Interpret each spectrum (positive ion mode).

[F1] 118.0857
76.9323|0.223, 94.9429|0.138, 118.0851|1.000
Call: The ion is C5H12NO2+. This scan alone may not settle the call. RT 8.6 min.

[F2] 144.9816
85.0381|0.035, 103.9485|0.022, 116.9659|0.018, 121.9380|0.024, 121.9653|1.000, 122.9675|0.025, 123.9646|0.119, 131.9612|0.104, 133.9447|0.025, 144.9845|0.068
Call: Reads as inorganic or metal-containing ion. RT 9.7 min.

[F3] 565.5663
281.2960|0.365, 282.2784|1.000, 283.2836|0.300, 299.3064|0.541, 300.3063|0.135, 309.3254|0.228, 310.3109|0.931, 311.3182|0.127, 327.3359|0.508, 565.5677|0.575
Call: [M+H]+ of C36H72N2O2; probably N-[2-(hexadecanoylamino)ethyl]octadecanamide, CCCCCCCCCCCCCCCCCC(=O)NCCNC(=O)CCCCCCCCCCCCCCC or a near isomer. RT 9.6 min.
Peaks:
- 281.2960 C18H37N2+
- 282.2784 C18H36NO+
- 299.3064 C18H39N2O+
- 309.3254 C20H41N2+
- 310.3109 C20H40NO+
- 327.3359 C20H43N2O+
- 565.5677 C36H73N2O2+ precursor
Candidates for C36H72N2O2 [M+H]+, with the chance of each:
- 71% N-[2-(hexadecanoylamino)ethyl]octadecanamide, CCCCCCCCCCCCCCCCCC(=O)NCCNC(=O)CCCCCCCCCCCCCCC
- 29% something else

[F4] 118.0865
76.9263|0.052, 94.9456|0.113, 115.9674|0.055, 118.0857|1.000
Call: Ion formula probably C5H12NO2+. RT 8.1 min.

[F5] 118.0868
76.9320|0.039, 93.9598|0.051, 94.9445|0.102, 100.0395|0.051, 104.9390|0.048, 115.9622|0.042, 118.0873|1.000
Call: Ion formula probably C5H12NO2+. RT 8.2 min.

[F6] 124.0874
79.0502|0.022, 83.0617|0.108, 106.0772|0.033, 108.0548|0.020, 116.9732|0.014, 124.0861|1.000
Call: Ion formula probably C6H10N3+. RT 8.2 min.
Peaks:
- 83.0617 C4H7N2+ (C2H3N lost)
- 108.0548 C5H6N3+ (CH4 lost)
- 124.0861 C6H10N3+ precursor

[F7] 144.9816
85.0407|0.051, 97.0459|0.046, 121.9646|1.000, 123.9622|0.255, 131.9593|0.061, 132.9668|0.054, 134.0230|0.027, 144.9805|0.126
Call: Reads as inorganic or metal-containing ion. RT 8.1 min.

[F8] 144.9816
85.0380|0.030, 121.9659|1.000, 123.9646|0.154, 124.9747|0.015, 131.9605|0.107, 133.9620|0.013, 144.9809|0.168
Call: Reads as inorganic or metal-containing ion. RT 9.7 min.

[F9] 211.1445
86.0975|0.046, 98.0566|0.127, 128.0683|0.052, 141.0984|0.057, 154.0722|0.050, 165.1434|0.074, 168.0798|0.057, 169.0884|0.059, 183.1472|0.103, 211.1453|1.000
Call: Ion C11H19N2O2+, likely [M+H]+ of C11H18N2O2; structure open. RT 8.0 min.

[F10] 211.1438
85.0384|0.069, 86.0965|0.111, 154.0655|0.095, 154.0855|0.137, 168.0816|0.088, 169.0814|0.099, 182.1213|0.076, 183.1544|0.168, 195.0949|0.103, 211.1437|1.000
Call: Ion formula probably C11H19N2O2+. RT 9.0 min.

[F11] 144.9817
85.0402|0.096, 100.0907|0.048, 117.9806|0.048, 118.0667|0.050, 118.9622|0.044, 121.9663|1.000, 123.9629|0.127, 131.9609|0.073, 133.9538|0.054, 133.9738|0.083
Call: Reads as inorganic or metal-containing ion. RT 8.7 min.

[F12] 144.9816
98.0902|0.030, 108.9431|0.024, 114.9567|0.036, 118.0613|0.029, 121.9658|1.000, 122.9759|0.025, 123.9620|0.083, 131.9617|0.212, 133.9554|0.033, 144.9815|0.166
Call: Reads as inorganic or metal-containing ion. RT 9.7 min.

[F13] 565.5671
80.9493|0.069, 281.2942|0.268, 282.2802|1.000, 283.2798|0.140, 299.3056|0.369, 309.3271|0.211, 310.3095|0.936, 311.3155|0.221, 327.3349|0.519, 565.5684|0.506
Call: [M+H]+ of C36H72N2O2; probably N-[2-(hexadecanoylamino)ethyl]octadecanamide, CCCCCCCCCCCCCCCCCC(=O)NCCNC(=O)CCCCCCCCCCCCCCC or a near isomer. RT 9.6 min.
Peaks:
- 281.2942 C18H37N2+
- 282.2802 C18H36NO+
- 299.3056 C18H39N2O+
- 309.3271 C20H41N2+
- 310.3095 C20H40NO+
- 327.3349 C20H43N2O+
- 565.5684 C36H73N2O2+ precursor
Candidates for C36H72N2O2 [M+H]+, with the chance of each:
- 72% N-[2-(hexadecanoylamino)ethyl]octadecanamide, CCCCCCCCCCCCCCCCCC(=O)NCCNC(=O)CCCCCCCCCCCCCCC
- 28% something else

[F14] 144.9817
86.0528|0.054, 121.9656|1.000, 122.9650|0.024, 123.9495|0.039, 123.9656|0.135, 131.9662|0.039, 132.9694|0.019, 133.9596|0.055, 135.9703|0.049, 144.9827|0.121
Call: Reads as inorganic or metal-containing ion. RT 9.2 min.

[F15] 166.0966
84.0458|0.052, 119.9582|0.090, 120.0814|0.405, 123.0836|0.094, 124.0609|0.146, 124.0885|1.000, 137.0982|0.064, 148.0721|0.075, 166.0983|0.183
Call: Ion C8H12N3O+, likely [M+H]+ of C8H11N3O; structure open. RT 8.2 min.

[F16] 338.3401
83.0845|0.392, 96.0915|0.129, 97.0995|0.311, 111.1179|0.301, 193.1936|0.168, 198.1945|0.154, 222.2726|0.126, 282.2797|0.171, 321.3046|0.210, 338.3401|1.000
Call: A weak lead: FA 22:1 amide, C22H43NO, [M+H]+. This scan alone may not settle the call. RT 7.8 min.
Peaks:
- 83.0845 C6H11+
- 97.0995 C7H13+
- 111.1179 C8H15+
- 193.1936 C14H25+
- 282.2797 C18H36NO+ (C4H8 lost)
- 338.3401 C22H44NO+ precursor

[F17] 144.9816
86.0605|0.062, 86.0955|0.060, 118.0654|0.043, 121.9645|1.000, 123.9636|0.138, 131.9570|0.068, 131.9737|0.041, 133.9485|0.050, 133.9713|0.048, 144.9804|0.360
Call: Reads as inorganic or metal-containing ion. RT 8.6 min.

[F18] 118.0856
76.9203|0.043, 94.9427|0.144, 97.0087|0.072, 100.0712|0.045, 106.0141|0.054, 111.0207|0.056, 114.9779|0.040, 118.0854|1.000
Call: Ion formula probably C5H12NO2+. RT 8.5 min.

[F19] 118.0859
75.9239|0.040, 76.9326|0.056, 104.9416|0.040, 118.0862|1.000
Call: Ion formula probably C5H12NO2+. RT 8.3 min.

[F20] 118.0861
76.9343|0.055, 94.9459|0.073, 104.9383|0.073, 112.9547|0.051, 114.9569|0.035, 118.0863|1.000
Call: Ion formula probably C5H12NO2+. RT 8.1 min.

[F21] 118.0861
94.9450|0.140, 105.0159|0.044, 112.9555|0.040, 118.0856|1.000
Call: The ion is C5H12NO2+. RT 8.2 min.

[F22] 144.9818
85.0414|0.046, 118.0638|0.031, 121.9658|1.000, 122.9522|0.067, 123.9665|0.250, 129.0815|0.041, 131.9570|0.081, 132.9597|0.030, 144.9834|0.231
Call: Reads as inorganic or metal-containing ion. RT 8.7 min.

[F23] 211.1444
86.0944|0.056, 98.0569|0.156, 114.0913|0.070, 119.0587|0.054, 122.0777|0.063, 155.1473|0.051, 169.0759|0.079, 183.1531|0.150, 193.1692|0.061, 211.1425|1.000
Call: Ion formula probably C11H19N2O2+. RT 8.5 min.

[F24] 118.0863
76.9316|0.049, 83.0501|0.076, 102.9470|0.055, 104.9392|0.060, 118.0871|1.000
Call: The ion is C5H12NO2+. RT 8.1 min.

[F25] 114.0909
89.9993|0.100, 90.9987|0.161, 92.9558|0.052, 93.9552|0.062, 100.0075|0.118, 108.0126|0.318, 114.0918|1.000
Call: The ion is C6H12NO+. This scan alone may not settle the call. RT 8.6 min.

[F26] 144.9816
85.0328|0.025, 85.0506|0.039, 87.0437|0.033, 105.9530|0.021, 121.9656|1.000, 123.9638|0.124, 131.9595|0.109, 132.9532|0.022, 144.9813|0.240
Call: Reads as inorganic or metal-containing ion. RT 9.2 min.

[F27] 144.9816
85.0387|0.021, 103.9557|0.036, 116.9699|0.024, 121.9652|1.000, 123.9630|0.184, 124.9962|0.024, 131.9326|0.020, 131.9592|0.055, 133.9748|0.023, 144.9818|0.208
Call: Reads as inorganic or metal-containing ion. RT 9.7 min.

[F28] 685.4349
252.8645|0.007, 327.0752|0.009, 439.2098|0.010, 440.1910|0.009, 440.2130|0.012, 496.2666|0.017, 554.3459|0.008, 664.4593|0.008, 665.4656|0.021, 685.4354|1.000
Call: Ion formula probably C42H63NaO4P+. Another ion of the same compound would help confirm this. RT 9.8 min.

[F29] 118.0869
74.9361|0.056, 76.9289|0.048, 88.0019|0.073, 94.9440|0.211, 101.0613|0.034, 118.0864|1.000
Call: Ion formula probably C5H12NO2+. RT 8.2 min.

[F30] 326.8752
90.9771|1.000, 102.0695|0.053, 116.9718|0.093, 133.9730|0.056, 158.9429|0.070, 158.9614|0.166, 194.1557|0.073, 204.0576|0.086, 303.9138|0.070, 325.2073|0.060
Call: Probably not a sample metabolite as such: salt cluster ion, C2H6O6Cl2Na4K+. This scan alone may not settle the call. RT 9.9 min.

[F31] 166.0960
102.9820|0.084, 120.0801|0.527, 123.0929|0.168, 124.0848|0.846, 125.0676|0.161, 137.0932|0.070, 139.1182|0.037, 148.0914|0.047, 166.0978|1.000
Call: The ion is C8H12N3O+. This scan alone may not settle the call. RT 9.8 min.

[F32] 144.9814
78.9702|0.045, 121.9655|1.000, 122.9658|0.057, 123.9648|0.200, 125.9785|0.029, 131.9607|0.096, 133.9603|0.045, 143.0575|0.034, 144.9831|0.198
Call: Reads as inorganic or metal-containing ion. RT 9.2 min.

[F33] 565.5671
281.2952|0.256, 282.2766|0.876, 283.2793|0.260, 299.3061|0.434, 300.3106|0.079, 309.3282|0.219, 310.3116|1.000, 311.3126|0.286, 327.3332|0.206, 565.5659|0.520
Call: [M+H]+ of C36H72N2O2; probably N-[2-(hexadecanoylamino)ethyl]octadecanamide, CCCCCCCCCCCCCCCCCC(=O)NCCNC(=O)CCCCCCCCCCCCCCC or a near isomer. RT 9.6 min.
Peaks:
- 281.2952 C18H37N2+
- 282.2766 C18H36NO+
- 299.3061 C18H39N2O+
- 309.3282 C20H41N2+
- 310.3116 C20H40NO+
- 327.3332 C20H43N2O+
- 565.5659 C36H73N2O2+ precursor
Candidates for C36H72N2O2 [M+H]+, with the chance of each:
- 72% N-[2-(hexadecanoylamino)ethyl]octadecanamide, CCCCCCCCCCCCCCCCCC(=O)NCCNC(=O)CCCCCCCCCCCCCCC
- 28% something else

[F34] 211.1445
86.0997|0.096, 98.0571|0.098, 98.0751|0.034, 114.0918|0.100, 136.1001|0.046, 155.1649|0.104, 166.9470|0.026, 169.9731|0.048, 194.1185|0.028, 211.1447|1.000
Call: Ion C11H19N2O2+, likely [M+H]+ of C11H18N2O2; structure open. RT 7.9 min.

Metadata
Species named by the depositors: Escherichia coli
MS platform: maXis 4G
Run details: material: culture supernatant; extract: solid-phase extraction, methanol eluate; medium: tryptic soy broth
Title: AMG Bloom Attack
MassIVE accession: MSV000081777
